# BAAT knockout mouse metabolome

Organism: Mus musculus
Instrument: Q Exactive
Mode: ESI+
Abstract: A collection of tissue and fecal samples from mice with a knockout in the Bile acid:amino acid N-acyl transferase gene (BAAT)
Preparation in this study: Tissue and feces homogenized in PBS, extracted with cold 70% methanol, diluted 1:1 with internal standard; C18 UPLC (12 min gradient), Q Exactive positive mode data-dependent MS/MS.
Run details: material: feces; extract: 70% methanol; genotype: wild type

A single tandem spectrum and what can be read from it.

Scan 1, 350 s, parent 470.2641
strong (>30%): 345.1793 [C19H25N2O4+ loss of C7H11NO] 470.2636 [C26H36N3O5+ (precursor)]
medium (5-30%): 55.0544 [C4H7+] 67.0541 [C5H7+] 81.0698 [C6H9+] 83.0853 [C6H11+] 91.0677 95.0854 [C7H11+] 109.1010 [C8H13+] 122.0962 [C8H12N+] 124.0753 [C7H10NO+] 126.0912 [C7H12NO+] 145.1010 [C11H13+] 152.0700 [C8H10NO2+] 166.0862 [C9H12NO2+] 178.0856 [C10H12NO2+] 180.1016 [C10H14NO2+] 228.0478 285.1599 [C17H21N2O2+ loss of C9H15NO3] 327.1150 344.1711 [C19H24N2O4+•] 399.3262
ID: Best ion formula, uncertain: C26H36N3O5+. This ion alone may not settle the call.
